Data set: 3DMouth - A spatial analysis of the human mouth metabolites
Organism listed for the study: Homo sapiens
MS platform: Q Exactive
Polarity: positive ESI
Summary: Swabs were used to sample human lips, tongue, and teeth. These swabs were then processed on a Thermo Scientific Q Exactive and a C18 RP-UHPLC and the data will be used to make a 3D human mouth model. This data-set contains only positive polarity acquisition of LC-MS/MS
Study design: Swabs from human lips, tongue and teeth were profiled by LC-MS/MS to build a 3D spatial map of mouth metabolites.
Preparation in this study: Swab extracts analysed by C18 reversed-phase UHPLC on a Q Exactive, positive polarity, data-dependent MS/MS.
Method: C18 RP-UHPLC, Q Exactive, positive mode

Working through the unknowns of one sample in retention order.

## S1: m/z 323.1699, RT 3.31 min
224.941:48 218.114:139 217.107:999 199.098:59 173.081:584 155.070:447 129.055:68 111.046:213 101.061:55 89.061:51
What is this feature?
Ion formula C14H27O8+; adduct and structure open.

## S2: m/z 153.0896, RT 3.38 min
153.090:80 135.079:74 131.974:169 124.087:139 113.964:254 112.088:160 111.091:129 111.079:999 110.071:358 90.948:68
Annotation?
Likely inorganic or metal-containing ion. A better scan would help confirm this. Confidence 0.77.

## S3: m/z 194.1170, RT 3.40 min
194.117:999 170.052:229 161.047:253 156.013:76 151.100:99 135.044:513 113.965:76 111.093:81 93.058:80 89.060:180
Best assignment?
C11H16NO2+; most likely C11H15NO2 as [M+H]+. No structure assigned. A better scan would help confirm this. Confidence 0.76.
Fragment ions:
- 93.058 = C6H7N+•
- 135.044 = C8H7O2+ (C3H9N lost)
- 151.100 = C9H13NO+•
- 194.117 = C11H16NO2+ precursor

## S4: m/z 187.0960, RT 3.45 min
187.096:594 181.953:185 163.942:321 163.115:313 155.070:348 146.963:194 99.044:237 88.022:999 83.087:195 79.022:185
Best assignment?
Ion formula probably C9H15O4+. May be an in-source fragment. Some main peaks are unassigned, so the spectrum may be mixed.

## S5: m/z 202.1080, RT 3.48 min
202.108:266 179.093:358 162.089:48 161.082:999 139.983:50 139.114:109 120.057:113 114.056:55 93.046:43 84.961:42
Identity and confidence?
Ion formula probably C10H12N5+. A better scan would help confirm this. Confidence 0.82.
Fragment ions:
- 93.046 = C5H5N2+ (C5H7N3 lost)
- 120.057 = C6H6N3+ (C4H6N2 lost)
- 161.082 = C8H9N4+ (C2H3N lost)
- 202.108 = C10H12N5+ precursor

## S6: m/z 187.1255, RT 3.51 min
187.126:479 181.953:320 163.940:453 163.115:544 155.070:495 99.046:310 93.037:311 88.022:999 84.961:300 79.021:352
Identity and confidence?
Ion formula probably C9H19N2S+. This spectrum alone may not be enough to confirm it. Some main peaks are unassigned, so the spectrum may be mixed.

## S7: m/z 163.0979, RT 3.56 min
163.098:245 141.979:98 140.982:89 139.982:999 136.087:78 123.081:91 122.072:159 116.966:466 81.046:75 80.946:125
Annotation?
Ion formula probably C8H11N4+. This spectrum alone may not be enough to confirm it. Some main peaks are unassigned, so the spectrum may be mixed.

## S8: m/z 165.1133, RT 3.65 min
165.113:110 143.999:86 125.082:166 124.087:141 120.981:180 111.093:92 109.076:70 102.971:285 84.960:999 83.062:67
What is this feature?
Ion formula probably C8H13N4+. This spectrum alone may not be enough to confirm it. Some main peaks are unassigned, so the spectrum may be mixed.

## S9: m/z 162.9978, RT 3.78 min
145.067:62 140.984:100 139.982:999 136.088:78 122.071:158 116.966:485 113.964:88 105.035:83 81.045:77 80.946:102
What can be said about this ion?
Likely inorganic or metal-containing ion. Confidence 0.80.

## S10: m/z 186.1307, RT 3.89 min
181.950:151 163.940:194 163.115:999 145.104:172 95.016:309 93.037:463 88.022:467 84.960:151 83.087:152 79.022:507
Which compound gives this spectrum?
Ion formula probably C10H20NS+. Some main peaks are unassigned, so the spectrum may be mixed.

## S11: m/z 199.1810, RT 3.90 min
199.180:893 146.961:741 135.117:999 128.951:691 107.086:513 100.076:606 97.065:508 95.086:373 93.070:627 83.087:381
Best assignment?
Fragments with one fitting formula: 100.076 C5H10NO+, 97.065 C6H9O+, 95.086 C7H11+. Formula: undetermined. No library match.

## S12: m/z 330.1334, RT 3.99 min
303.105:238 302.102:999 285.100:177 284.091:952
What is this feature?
Ion formula C18H20NO5+; adduct and structure open. A better scan would help confirm this.

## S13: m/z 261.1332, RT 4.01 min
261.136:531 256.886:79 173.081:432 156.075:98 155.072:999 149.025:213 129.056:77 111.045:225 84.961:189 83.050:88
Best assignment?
Likely magnesium adduct ion: MgC12H19N3O2+. Confidence 0.65.

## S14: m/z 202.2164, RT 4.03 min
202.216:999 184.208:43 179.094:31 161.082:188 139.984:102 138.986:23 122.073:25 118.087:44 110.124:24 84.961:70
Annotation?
Ion formula probably C12H28NO+. A better scan would help confirm this.

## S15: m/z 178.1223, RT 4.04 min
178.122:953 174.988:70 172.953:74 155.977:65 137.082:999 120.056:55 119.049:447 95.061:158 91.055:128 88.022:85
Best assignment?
Ion formula C11H16NO+; adduct and structure open. A better scan would help confirm this.

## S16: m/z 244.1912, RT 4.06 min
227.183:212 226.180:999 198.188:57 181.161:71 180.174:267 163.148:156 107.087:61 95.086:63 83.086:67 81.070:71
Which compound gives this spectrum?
Ion formula probably C13H26NO3+. This ion alone may not settle the call.

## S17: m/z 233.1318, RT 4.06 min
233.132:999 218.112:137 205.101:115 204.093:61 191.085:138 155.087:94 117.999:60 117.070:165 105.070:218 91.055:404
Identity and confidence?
Neutral losses: C2H4 to 205.101, C3H6 to 191.085. Fragments with one fitting formula: 117.070 C9H9+, 105.070 C8H9+, 91.055 C7H7+. Often a marker: 91.055 (benzyl or tropylium); isomers are possible. Formula candidates: C18H17+ 0.27; C10H21N2O2S+ 0.23. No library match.

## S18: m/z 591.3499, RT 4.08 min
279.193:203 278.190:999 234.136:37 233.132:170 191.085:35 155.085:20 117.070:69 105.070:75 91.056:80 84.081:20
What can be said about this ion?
Fragments with one fitting formula: 117.070 C9H9+, 105.070 C8H9+. Formula: undetermined. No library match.

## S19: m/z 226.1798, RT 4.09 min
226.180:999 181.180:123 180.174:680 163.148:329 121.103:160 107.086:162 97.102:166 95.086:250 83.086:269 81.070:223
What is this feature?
Ion formula C13H24NO2+; adduct and structure open. Confidence 1.00.
Fragment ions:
- 81.070 = C6H9+ (C7H15NO2 lost)
- 83.086 = C6H11+ (C7H13NO2 lost)
- 95.086 = C7H11+ (C6H13NO2 lost)
- 97.102 = C7H13+ (C6H11NO2 lost)
- 107.086 = C8H11+ (C5H13NO2 lost)
- 121.103 = C9H13+ (C4H11NO2 lost)
- 163.148 = C12H19+ (CH5NO2 lost)
- 226.180 = C13H24NO2+ precursor
Chance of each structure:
- 13-amino-13-oxotridecanoic acid, NC(=O)CCCCCCCCCCCC(=O)O as [M+H-H2O]+ (in silico) (0.09)
- azacyclotetradecane-2,14-dione, O=C1CCCCCCCCCCCC(=O)N1 as [M+H]+ (0.03)
- 12-(methylamino)-12-oxododecanoic acid, CNC(=O)CCCCCCCCCCC(=O)O as [M+H-H2O]+ (0.03)
- other (0.85)

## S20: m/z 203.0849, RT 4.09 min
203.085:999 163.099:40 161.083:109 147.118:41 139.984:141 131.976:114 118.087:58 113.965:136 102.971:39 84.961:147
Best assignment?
Fragments with one fitting formula: 118.087 C5H12NO2+. Formula: undetermined. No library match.

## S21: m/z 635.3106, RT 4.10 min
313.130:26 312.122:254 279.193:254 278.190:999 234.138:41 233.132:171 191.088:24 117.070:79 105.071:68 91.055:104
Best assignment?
Fragments with one fitting formula: 117.070 C9H9+, 91.055 C7H7+. Formula: undetermined. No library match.

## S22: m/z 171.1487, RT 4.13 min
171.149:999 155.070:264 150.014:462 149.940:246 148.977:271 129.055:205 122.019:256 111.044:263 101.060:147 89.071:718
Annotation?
C9H19N2O+; most likely C9H18N2O as [M+H]+. No structure assigned. Some main peaks are unassigned, so the spectrum may be mixed.

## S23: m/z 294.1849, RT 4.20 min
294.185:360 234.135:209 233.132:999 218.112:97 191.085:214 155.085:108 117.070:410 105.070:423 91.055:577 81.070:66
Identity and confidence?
Fragments with one fitting formula: 117.070 C9H9+, 105.070 C8H9+, 91.055 C7H7+, 81.070 C6H9+. Often a marker: 91.055 (benzyl or tropylium); isomers are possible. Formula: undetermined. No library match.

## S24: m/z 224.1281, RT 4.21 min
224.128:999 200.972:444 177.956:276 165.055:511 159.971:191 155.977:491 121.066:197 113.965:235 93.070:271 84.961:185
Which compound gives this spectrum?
Ion formula C12H18NO3+; adduct and structure open. A better scan would help confirm this. Some main peaks are unassigned, so the spectrum may be mixed.

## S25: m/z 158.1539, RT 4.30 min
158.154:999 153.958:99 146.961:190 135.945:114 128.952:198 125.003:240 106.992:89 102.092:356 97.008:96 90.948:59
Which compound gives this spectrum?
Ion formula probably C9H20NO+.

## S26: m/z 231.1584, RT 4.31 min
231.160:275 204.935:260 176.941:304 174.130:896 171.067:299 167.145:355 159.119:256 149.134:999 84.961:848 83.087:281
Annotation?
Ion formula probably C12H23O4+.

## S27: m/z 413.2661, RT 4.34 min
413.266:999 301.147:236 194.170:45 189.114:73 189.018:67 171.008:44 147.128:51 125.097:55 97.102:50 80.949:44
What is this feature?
Ion formula C24H38NaO4+; adduct and structure open.

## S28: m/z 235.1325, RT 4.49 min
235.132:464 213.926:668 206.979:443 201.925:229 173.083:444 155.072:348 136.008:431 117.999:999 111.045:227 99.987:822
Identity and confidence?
Fragments with one fitting formula: 173.083 C9H9N4+. Formula: undetermined. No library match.

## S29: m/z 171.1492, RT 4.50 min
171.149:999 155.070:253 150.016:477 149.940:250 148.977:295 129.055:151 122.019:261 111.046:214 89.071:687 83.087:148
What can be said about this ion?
Ion formula probably C9H19N2O+. A better scan would help confirm this. Some main peaks are unassigned, so the spectrum may be mixed.

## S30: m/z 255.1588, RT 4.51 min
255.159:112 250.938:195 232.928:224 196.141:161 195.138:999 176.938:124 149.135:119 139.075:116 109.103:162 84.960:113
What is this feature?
Ion formula C14H23O4+; adduct and structure open. A better scan would help confirm this.

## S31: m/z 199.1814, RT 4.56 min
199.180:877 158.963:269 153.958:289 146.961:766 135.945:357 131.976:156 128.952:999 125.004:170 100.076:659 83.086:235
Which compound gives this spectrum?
Fragments with one fitting formula: 100.076 C5H10NO+, 83.086 C6H11+. Formula: undetermined. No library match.

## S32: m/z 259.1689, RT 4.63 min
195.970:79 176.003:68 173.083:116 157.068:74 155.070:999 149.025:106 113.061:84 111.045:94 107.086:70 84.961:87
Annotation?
Fragments with one fitting formula: 173.083 C9H9N4+, 107.086 C8H11+. Formula: undetermined. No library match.

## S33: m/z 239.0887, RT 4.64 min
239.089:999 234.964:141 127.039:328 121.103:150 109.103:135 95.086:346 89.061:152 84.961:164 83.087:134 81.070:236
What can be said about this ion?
Fragments with one fitting formula: 95.086 C7H11+, 81.070 C6H9+. Formula: undetermined. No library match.

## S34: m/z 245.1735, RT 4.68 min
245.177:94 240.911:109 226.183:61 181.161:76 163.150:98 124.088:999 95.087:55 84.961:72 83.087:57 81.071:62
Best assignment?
Formula candidates: C13H25O4+ 0.16. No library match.
